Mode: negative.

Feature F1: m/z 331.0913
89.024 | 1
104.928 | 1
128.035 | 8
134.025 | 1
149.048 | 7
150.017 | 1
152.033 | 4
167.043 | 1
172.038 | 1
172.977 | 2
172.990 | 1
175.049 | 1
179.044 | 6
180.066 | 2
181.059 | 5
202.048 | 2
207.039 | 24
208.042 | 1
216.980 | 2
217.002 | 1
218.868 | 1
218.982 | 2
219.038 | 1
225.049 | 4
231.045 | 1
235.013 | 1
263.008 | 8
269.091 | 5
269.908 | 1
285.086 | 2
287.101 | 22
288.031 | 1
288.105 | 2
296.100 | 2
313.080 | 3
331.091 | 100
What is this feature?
Mass differences fit H2O to 313.080, CO2 to 287.101. Fragments with one fitting formula: 128.035 C5H6NO3-. Formula candidates: C14H14F3N2O4- 0.23. Energy setting: 25.

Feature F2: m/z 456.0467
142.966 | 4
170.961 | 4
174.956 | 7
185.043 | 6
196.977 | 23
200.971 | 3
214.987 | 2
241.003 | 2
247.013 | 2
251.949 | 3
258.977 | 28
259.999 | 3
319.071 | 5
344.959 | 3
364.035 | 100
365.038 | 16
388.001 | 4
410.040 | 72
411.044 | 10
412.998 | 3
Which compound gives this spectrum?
Likely inorganic or metal-containing ion. This scan alone may not settle the call. (p = 0.78). Energy setting: 20.

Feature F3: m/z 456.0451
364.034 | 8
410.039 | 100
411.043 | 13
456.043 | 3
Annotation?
Likely inorganic or metal-containing ion. This scan alone may not settle the call. (p = 0.78). Energy setting: 10.

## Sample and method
Organism listed for the study: Homo sapiens
Dataset: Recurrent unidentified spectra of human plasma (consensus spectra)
